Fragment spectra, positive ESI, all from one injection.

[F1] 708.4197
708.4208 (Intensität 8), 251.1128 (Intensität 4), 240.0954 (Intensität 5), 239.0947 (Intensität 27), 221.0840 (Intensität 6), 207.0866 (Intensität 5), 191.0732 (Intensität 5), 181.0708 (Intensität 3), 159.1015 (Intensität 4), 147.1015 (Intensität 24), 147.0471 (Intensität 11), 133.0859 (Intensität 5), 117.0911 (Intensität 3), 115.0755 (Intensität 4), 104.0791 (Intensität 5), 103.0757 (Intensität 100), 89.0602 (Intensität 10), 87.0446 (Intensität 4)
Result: By mass alone: 103.0757 C5H11O2+, 89.0602 C4H9O2+. Formula: undetermined. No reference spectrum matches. Eluted at 7.6 min.

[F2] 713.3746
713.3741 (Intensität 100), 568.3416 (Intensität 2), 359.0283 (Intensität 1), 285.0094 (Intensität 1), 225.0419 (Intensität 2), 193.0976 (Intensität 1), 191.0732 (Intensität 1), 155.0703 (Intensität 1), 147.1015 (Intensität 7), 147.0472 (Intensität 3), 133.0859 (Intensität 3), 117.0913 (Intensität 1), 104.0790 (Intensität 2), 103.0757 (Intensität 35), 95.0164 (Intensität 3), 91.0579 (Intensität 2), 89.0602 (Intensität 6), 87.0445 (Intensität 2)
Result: By mass alone: 103.0757 C5H11O2+, 89.0602 C4H9O2+, 87.0445 C4H7O2+. Possible markers: 89.0602 (polyethylene glycol unit). Formula: undetermined. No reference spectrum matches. Eluted at 7.7 min.

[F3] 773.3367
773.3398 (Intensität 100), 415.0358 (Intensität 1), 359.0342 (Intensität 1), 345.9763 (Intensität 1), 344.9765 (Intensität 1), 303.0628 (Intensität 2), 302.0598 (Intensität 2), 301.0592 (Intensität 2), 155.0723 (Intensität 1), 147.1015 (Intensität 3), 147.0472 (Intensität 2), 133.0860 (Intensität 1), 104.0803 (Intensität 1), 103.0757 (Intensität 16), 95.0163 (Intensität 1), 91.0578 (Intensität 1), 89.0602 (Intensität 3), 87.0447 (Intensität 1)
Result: By mass alone: 103.0757 C5H11O2+, 89.0602 C4H9O2+. Possible markers: 89.0602 (polyethylene glycol unit). Formula: undetermined. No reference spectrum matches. Eluted at 7.7 min.

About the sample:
Organism or sample type: Homo sapiens
Mass spectrometer: Q Exactive
Preparation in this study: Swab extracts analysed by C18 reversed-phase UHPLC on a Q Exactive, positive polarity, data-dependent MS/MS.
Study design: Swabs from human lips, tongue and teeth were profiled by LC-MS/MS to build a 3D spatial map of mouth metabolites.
Sample metadata: method: C18 RP-UHPLC, Q Exactive, positive mode; material: mouth swab
Data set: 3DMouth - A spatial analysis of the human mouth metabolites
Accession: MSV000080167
